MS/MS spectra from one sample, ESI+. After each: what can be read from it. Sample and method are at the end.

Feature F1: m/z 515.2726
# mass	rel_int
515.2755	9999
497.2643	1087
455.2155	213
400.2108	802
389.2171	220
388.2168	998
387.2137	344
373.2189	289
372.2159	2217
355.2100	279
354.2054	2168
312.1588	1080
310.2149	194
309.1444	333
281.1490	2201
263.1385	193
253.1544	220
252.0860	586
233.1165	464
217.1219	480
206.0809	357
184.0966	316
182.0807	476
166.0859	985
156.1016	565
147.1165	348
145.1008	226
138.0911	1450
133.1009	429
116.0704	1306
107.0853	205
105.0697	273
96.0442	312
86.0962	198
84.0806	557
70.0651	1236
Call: Formula candidates: C28H39N2O7+ (score 0.42, explains 95%); C26H40N2NaO7+ (score 0.21, explains 95%). By mass alone: 156.1016 C8H14NO2+, 147.1165 C11H15+, 145.1008 C11H13+, 138.0911 C8H12NO+, 133.1009 C10H13+, 116.0704 C5H10NO2+, 107.0853 C8H11+, 105.0697 C8H9+, 96.0442 C5H6NO+, 86.0962 C5H12N+, 84.0806 C5H10N+, 70.0651 C4H8N+. Elutes at 4.8 min.

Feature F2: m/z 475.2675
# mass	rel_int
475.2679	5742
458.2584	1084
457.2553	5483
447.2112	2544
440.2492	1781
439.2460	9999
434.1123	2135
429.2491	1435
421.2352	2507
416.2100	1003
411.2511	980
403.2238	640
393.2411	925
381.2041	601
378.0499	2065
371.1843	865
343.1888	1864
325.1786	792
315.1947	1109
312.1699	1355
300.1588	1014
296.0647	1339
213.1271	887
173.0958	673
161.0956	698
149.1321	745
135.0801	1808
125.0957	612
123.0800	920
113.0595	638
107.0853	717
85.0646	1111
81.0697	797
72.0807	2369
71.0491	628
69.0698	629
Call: Tentative composition C27H39O7+. Elutes at 4.9 min.

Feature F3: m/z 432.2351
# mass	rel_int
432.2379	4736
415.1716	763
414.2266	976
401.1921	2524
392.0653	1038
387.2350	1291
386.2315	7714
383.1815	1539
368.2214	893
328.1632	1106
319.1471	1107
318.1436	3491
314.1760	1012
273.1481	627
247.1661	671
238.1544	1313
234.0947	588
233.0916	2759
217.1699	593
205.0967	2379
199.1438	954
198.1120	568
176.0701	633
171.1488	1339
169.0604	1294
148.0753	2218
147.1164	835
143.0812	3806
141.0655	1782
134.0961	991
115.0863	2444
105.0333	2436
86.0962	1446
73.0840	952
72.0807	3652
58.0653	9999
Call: Tentative composition C24H34NO6+. This scan alone may not settle the call. Elutes at 4.9 min.

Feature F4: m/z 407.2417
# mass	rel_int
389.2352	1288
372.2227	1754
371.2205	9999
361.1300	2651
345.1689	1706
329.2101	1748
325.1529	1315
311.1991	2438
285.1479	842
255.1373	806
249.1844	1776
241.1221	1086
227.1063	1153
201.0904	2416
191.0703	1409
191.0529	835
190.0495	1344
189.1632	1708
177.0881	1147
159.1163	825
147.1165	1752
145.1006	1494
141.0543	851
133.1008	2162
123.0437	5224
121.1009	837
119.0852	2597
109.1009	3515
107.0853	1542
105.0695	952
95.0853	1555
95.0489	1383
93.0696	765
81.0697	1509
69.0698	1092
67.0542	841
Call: Ion C23H35O6+, likely [M+H]+ of C23H34O6; structure open. Elutes at 4.8 min.
Peak assignments: 371.2205 C23H31O4+ loss of 2 H2O; 345.1689 C20H25O5+ loss of C3H10O; 329.2101 C21H29O3+ loss of C2H6O3; 311.1991 C21H27O2+ loss of C2H8O4; 249.1844 C16H25O2+ loss of C7H10O4; 201.0904 C13H13O2+; 191.0703 C11H11O3+; 189.1632 C14H21+; 159.1163 C12H15+; 147.1165 C11H15+; 145.1006 C11H13+; 141.0543 C7H9O3+; 133.1008 C10H13+; 123.0437 C7H7O2+; 121.1009 C9H13+; 119.0852 C9H11+; 109.1009 C8H13+; 107.0853 C8H11+; 105.0695 C8H9+; 95.0853 C7H11+; 95.0489 C6H7O+; 93.0696 C7H9+; 81.0697 C6H9+; 69.0698 C5H9+; 67.0542 C5H7+

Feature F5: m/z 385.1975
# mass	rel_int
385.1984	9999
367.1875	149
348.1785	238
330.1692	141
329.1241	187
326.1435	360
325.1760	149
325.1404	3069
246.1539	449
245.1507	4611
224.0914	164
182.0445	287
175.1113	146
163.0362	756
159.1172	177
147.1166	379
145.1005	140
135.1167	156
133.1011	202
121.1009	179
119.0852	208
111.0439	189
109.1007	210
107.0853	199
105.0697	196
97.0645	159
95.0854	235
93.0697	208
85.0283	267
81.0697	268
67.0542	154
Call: Ion C21H30NaO5+, likely [M+Na]+ of C21H30O5; structure open. Elutes at 4.8 min.
Peak assignments: 385.1984 C21H30NaO5+ precursor; 325.1404 C18H22NaO4+ loss of C3H8O; 245.1507 C14H22NaO2+ loss of C7H8O3; 163.0362 C7H8NaO3+; 147.1166 C11H15+; 133.1011 C10H13+; 119.0852 C9H11+; 111.0439 C6H7O2+; 109.1007 C8H13+; 107.0853 C8H11+; 105.0697 C8H9+; 95.0854 C7H11+; 93.0697 C7H9+; 85.0283 C4H5O2+; 81.0697 C6H9+

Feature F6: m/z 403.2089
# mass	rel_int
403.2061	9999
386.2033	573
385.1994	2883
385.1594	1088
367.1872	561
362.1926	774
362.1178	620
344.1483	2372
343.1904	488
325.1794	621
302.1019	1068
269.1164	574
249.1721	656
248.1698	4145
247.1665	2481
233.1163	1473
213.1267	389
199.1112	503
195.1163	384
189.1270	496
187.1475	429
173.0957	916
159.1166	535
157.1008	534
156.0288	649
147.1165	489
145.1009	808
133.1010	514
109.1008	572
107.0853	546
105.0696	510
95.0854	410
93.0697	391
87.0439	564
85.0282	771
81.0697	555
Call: The ion is C21H32NaO6+. This scan alone may not settle the call. Elutes at 4.8 min.

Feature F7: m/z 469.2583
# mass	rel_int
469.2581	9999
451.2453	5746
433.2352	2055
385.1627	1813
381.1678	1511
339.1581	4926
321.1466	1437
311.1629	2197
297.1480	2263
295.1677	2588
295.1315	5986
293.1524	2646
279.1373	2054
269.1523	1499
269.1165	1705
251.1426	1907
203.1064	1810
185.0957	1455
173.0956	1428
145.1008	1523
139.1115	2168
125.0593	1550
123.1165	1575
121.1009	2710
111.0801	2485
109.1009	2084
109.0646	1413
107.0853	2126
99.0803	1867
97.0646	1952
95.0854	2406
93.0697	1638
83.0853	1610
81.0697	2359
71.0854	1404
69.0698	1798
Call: Tentative composition C28H37O6+. This scan alone may not settle the call. Elutes at 4.8 min.
Peak assignments: 469.2581 C28H37O6+ precursor; 451.2453 C28H35O5+ loss of H2O; 433.2352 C28H33O4+ loss of 2 H2O; 385.1627 C22H25O6+ loss of C6H12; 381.1678 C23H25O5+ loss of C5H12O; 339.1581 C21H23O4+ loss of C7H14O2; 321.1466 C21H21O3+ loss of C7H16O3; 311.1629 C20H23O3+ loss of C8H14O3; 297.1480 C19H21O3+ loss of C9H16O3; 295.1677 C20H23O2+ loss of C8H14O4; 295.1315 C19H19O3+ loss of C9H18O3; 293.1524 C20H21O2+ loss of C8H16O4; 279.1373 C19H19O2+ loss of C9H18O4; 269.1523 C18H21O2+; 269.1165 C17H17O3+; 251.1426 C18H19O+; 203.1064 C13H15O2+; 185.0957 C13H13O+; 173.0956 C12H13O+; 145.1008 C11H13+; 139.1115 C9H15O+; 125.0593 C7H9O2+; 123.1165 C9H15+; 121.1009 C9H13+; 111.0801 C7H11O+; 109.1009 C8H13+; 109.0646 C7H9O+; 107.0853 C8H11+; 99.0803 C6H11O+; 97.0646 C6H9O+; 95.0854 C7H11+; 93.0697 C7H9+; 83.0853 C6H11+; 81.0697 C6H9+; 71.0854 C5H11+; 69.0698 C5H9+

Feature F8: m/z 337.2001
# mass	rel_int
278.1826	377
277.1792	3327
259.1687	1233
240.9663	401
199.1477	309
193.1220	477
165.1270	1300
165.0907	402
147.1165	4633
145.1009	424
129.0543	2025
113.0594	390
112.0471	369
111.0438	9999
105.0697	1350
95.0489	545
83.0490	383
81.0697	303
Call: Ion C19H29O5+, likely [M+H]+ of C19H28O5; structure open. Elutes at 4.8 min.
Peak assignments: 277.1792 C17H25O3+ loss of C2H4O2; 259.1687 C17H23O2+ loss of C2H6O3; 193.1220 C12H17O2+ loss of C7H12O3; 165.1270 C11H17O+ loss of C8H12O4; 165.0907 C10H13O2+ loss of C9H16O3; 147.1165 C11H15+ loss of C8H14O5; 145.1009 C11H13+ loss of C8H16O5; 129.0543 C6H9O3+; 111.0438 C6H7O2+; 105.0697 C8H9+; 95.0489 C6H7O+

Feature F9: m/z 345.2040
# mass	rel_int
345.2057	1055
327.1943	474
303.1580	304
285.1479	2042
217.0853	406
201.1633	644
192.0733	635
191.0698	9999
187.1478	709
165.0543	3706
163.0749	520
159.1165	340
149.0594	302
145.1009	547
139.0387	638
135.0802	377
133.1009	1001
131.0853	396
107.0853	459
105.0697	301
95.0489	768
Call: Tentative composition C21H29O4+. Elutes at 4.8 min.
Peak assignments: 345.2057 C21H29O4+ precursor; 327.1943 C21H27O3+ loss of H2O; 285.1479 C18H21O3+ loss of C3H8O; 217.0853 C13H13O3+ loss of C8H16O; 201.1633 C15H21+ loss of C6H8O4; 191.0698 C11H11O3+ loss of C10H18O; 187.1478 C14H19+ loss of C7H10O4; 165.0543 C9H9O3+ loss of C12H20O; 163.0749 C10H11O2+ loss of C11H18O2; 145.1009 C11H13+; 139.0387 C7H7O3+; 133.1009 C10H13+; 107.0853 C8H11+; 95.0489 C6H7O+

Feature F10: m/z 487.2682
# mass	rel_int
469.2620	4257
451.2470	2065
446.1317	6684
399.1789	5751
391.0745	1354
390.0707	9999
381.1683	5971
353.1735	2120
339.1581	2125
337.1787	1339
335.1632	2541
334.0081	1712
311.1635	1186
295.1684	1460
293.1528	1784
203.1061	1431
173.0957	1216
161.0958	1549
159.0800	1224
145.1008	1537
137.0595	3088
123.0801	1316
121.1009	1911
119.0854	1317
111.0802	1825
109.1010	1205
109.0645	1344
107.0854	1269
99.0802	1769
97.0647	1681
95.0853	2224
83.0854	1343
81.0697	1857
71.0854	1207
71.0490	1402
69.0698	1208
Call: Tentative composition C28H39O7+. Elutes at 4.8 min.
Peak assignments: 451.2470 C28H35O5+ loss of 2 H2O; 399.1789 C23H27O6+ loss of C5H12O; 353.1735 C22H25O4+ loss of C6H14O3; 339.1581 C21H23O4+ loss of C7H16O3; 337.1787 C22H25O3+ loss of C6H14O4; 311.1635 C20H23O3+ loss of C8H16O4; 295.1684 C20H23O2+ loss of C8H16O5; 293.1528 C20H21O2+ loss of C8H18O5; 203.1061 C13H15O2+; 173.0957 C12H13O+; 161.0958 C11H13O+; 159.0800 C11H11O+; 145.1008 C11H13+; 137.0595 C8H9O2+; 123.0801 C8H11O+; 121.1009 C9H13+; 119.0854 C9H11+; 111.0802 C7H11O+; 109.1010 C8H13+; 109.0645 C7H9O+; 107.0854 C8H11+; 99.0802 C6H11O+; 97.0647 C6H9O+; 95.0853 C7H11+; 83.0854 C6H11+; 81.0697 C6H9+; 71.0854 C5H11+; 71.0490 C4H7O+; 69.0698 C5H9+

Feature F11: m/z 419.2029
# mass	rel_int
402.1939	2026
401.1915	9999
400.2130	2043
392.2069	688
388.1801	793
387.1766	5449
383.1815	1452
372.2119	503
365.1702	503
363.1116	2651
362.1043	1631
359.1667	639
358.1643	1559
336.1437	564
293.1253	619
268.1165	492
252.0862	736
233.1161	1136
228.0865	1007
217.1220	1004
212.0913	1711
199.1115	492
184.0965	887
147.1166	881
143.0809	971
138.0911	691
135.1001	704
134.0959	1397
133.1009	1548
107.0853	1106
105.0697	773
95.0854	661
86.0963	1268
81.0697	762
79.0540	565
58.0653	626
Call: Formula candidates: C19H27N6O5+ (score 0.54, explains 70%). If right, neutral C19H26N6O5, [M+H]+. Assuming C19H27N6O5+: fragment formulas: 401.1915 C19H25N6O4+, 387.1766 C18H23N6O4+, 383.1815 C19H23N6O3+, 365.1702 C19H21N6O2+, 336.1437 C18H18N5O2+, 268.1165 C13H18NO5+, 252.0862 C12H14NO5+, 233.1161 C14H17O3+, 217.1220 C14H17O2+, 212.0913 C10H14NO4+, 199.1115 C14H15O+, 184.0965 C9H14NO3+, 147.1166 C11H15+, 143.0809 C6H11N2O2+, 138.0911 C8H12NO+, 134.0959 C9H12N+, 133.1009 C10H13+, 107.0853 C8H11+, 105.0697 C8H9+, 95.0854 C7H11+, 86.0963 C5H12N+, 81.0697 C6H9+, 79.0540 C6H7+, 58.0653 C3H8N+. Losses from the precursor: H2O to 401.1915, CH4O to 387.1766, 2 H2O to 383.1815. Elutes at 4.9 min.

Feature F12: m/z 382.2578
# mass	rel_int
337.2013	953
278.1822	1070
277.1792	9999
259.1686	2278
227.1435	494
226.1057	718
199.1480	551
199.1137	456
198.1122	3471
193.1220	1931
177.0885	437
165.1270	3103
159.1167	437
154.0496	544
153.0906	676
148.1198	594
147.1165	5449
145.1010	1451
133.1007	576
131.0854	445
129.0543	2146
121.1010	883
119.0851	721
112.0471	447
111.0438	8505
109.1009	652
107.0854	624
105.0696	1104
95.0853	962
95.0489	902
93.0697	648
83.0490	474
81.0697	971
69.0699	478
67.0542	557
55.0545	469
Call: Tentative composition C21H36NO5+. Elutes at 4.8 min.
Peak assignments: 337.2013 C19H29O5+ loss of C2H7N; 277.1792 C17H25O3+ loss of C4H11NO2; 199.1480 C15H19+ loss of C6H17NO5; 198.1122 C10H16NO3+ loss of C11H20O2; 193.1220 C12H17O2+ loss of C9H19NO3; 165.1270 C11H17O+; 159.1167 C12H15+; 154.0496 C7H8NO3+; 153.0906 C9H13O2+; 147.1165 C11H15+; 145.1010 C11H13+; 133.1007 C10H13+; 131.0854 C10H11+; 129.0543 C6H9O3+; 121.1010 C9H13+; 119.0851 C9H11+; 111.0438 C6H7O2+; 109.1009 C8H13+; 107.0854 C8H11+; 105.0696 C8H9+; 95.0853 C7H11+; 95.0489 C6H7O+; 93.0697 C7H9+; 83.0490 C5H7O+; 81.0697 C6H9+; 69.0699 C5H9+; 67.0542 C5H7+; 55.0545 C4H7+

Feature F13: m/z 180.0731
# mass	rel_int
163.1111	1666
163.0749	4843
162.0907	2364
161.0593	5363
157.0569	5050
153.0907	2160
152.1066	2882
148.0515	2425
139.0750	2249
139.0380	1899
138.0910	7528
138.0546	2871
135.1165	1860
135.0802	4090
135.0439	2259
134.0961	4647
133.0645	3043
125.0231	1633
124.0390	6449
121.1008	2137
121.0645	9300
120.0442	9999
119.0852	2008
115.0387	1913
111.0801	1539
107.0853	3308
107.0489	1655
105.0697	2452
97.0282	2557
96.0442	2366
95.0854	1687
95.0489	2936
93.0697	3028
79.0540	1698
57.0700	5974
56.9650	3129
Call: Tentative composition C10H11O3+. What was isolated is the M+1 isotope of that ion. Elutes at 4.7 min.

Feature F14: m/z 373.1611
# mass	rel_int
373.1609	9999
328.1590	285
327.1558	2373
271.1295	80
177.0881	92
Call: Tentative composition C19H26NaO6+. Elutes at 4.8 min.
Peak assignments: 373.1609 C19H26NaO6+ precursor; 327.1558 C18H24NaO4+ loss of CH2O2

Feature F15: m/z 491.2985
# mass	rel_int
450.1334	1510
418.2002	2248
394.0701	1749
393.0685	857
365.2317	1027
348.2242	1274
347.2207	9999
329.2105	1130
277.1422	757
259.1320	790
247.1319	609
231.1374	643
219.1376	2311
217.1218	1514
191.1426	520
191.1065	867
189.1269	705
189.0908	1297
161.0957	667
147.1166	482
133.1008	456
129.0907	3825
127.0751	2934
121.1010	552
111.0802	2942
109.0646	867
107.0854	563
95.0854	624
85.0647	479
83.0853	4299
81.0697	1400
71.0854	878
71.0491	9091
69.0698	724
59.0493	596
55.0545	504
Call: Tentative composition C28H43O7+. Elutes at 4.8 min.
Peak assignments: 365.2317 C21H33O5+ loss of C7H10O2; 347.2207 C21H31O4+ loss of C7H12O3; 329.2105 C21H29O3+ loss of C7H14O4; 277.1422 C16H21O4+; 259.1320 C16H19O3+; 247.1319 C15H19O3+; 231.1374 C15H19O2+; 219.1376 C14H19O2+; 217.1218 C14H17O2+; 191.1426 C13H19O+; 191.1065 C12H15O2+; 189.1269 C13H17O+; 189.0908 C12H13O2+; 161.0957 C11H13O+; 147.1166 C11H15+; 133.1008 C10H13+; 129.0907 C7H13O2+; 127.0751 C7H11O2+; 121.1010 C9H13+; 111.0802 C7H11O+; 109.0646 C7H9O+; 107.0854 C8H11+; 95.0854 C7H11+; 85.0647 C5H9O+; 83.0853 C6H11+; 81.0697 C6H9+; 71.0854 C5H11+; 71.0491 C4H7O+; 69.0698 C5H9+; 59.0493 C3H7O+; 55.0545 C4H7+

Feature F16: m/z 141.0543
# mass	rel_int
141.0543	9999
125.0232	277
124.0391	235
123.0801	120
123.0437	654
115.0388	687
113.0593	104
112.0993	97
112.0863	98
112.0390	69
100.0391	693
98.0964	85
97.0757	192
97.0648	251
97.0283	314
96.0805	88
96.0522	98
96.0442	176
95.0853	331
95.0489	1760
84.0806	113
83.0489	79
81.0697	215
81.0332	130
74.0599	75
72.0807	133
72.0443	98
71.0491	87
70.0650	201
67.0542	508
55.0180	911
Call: Losses from the precursor: H2O to 123.0437, CO2 to 97.0648, CH2O2 to 95.0489, C2H2O3 to 67.0542. By mass alone: 125.0232 C6H5O3+, 123.0437 C7H7O2+, 115.0388 C5H7O3+, 113.0593 C6H9O2+, 100.0391 C4H6NO2+, 97.0648 C6H9O+, 97.0283 C5H5O2+, 96.0442 C5H6NO+, 95.0489 C6H7O+, 81.0697 C6H9+, 81.0332 C5H5O+, 72.0443 C3H6NO+, 67.0542 C5H7+, 55.0180 C3H3O+. Elutes at 4.9 min.

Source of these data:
Organism: Alternaria
Mass spectrometer: Q Exactive
Material: fungal culture extract
Time: 3 weeks
Extract: ethyl acetate
Method: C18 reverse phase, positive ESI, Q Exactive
Title: Chemical and Genetic Fungal Diversity
